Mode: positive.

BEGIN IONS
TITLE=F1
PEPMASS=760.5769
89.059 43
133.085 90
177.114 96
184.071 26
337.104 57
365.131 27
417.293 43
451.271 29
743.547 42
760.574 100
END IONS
Low-mass fragments fit 89.059 C4H9O2+. Formula: undetermined. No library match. tR 491 s.

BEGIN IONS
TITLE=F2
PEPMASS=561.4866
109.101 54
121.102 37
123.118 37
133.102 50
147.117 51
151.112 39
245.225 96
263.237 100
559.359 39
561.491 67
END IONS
Low-mass fragments fit 151.112 C10H15O+, 147.117 C11H15+, 109.101 C8H13+. Formula: undetermined. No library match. tR 510 s.

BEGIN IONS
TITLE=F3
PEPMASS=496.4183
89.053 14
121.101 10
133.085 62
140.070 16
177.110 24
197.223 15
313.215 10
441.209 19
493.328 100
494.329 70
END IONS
Best ion formula, uncertain: C26H58NO7+. Much of the strong signal is not assigned to this ion. tR 505 s.

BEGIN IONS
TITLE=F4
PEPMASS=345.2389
77.039 9 C6H5+
95.090 13
105.033 100 C7H5O+
106.035 13
119.086 8 C9H11+
120.092 7
129.093 7
163.075 45 C10H11O2+
164.078 9
240.087 7
END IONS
Best ion formula, uncertain: C20H34NaO3+. tR 507 s.

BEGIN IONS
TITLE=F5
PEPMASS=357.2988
93.070 71 C7H9+
95.086 97 C7H11+
105.033 100 C7H5O+
107.086 50 C8H11+
109.101 62 C8H13+
121.100 62
135.117 57 C10H15+
136.121 21
149.133 30 C11H17+
247.242 25 C18H31+
END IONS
Ion C21H41O4+, likely [M+H]+ of C21H40O4; structure open. tR 503 s.

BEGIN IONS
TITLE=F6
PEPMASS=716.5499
133.085 100 C6H13O3+
161.116 14
177.112 64 C8H17O4+
221.138 21 C10H21O5+
285.279 23 C18H37O2+
337.104 74
365.128 16
699.522 22 C36H75O12+
700.527 24
716.548 30 precursor
END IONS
Ion C36H78NO12+, likely [M+NH4]+ of C36H74O12; structure open. tR 493 s.
Possible structures for C36H74O12 [M+NH4]+ (probability): CCCCCCCCCCCCCCOCCOCCOCCOCCOCCOCCOCCOCCOCCOCCOCCO, p=21%; none of these, p=79%

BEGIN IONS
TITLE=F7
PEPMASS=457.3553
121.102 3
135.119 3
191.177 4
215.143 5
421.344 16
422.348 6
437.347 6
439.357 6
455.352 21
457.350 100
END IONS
Formula: undetermined. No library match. tR 507 s.

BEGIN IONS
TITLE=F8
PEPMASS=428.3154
81.072 7
95.085 9 C7H11+
120.081 100 C8H10N+
121.084 9
145.101 5 C11H13+
166.087 22 C9H12NO2+
191.108 5
340.280 7
381.316 19
382.315 5
END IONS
Likely the lipid FA 18:2 amide of phenylalanine (C27H41NO3, [M+H]+). tR 507 s.

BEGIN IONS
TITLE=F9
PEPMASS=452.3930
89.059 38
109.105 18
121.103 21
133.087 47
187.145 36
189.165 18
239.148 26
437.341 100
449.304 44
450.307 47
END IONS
Best ion formula, uncertain: C24H54NO6+. Much of the strong signal is not assigned to this ion. tR 507 s.

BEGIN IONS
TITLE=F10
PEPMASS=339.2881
79.052 29
91.055 77 C7H7+
93.069 77 C7H9+
95.086 100 C7H11+
97.101 32 C7H13+
107.084 96
109.101 91 C8H13+
121.101 62 C9H13+
135.117 52 C10H15+
339.287 39 precursor
END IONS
Ion C21H39O3+, likely [M+H-H2O]+ of C21H40O4; structure open. Class: Glycerolipids. tR 504 s.

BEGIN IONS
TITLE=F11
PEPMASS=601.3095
179.067 18 C8H12NaO3+
259.033 21 C8H13NaO6P+
315.096 56 C12H21NaO6P+
316.099 8
471.174 16 C20H33NaO9P+
499.241 23 C23H41NaO8P+
527.236 22 C24H41NaO9P+
528.241 7
545.247 21 C24H43NaO10P+
601.310 100 precursor
END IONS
Ion C28H51NaO10P+, likely [M+Na]+ of C28H51O10P; structure open. tR 512 s.

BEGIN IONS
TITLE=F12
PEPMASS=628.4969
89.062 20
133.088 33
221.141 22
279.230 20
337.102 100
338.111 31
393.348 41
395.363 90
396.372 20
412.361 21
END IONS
Composition C32H70NO10+; not identified further. This scan alone may not settle the call. tR 492 s.

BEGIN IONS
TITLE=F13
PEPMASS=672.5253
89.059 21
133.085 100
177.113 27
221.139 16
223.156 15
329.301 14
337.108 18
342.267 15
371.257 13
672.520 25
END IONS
Best ion formula, uncertain: C34H74NO11+. This scan alone may not settle the call. tR 496 s.

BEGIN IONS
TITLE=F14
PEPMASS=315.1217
80.037 4
105.034 100 C7H5O+
142.075 5
149.059 70 C9H9O2+
150.063 16
233.121 4
END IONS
Tentatively Diethylene glycol dibenzoate, O=C(OCCOCCOC(=O)c1ccccc1)c1ccccc1 (C18H18O5, [M+H]+). Class: Benzene and substituted derivatives. This scan alone may not settle the call. tR 492 s.
Possible structures for C18H18O5 [M+H]+ (probability): Diethylene glycol dibenzoate, O=C(OCCOCCOC(=O)c1ccccc1)c1ccccc1, p=68%; none of these, p=32%

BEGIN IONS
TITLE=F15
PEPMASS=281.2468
81.070 21 C6H9+
91.054 61 C7H7+
93.071 42
95.086 100 C7H11+
97.064 24 C6H9O+
105.070 81 C8H9+
107.084 42
109.100 53 C8H13+
119.086 91 C9H11+
133.100 46 C10H13+
END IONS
Tentatively the lipid FA 18:2 (C18H32O2, [M+H]+). tR 510 s.

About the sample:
Sample origin: Homo sapiens
Acquired on: maXis
Study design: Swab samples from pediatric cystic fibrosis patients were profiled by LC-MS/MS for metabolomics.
Clinical group: pediatric cystic fibrosis
Method: maXis LC-MS/MS
Title: Pediatric CF samples
Tags: Cystic fibrosis, pediatric
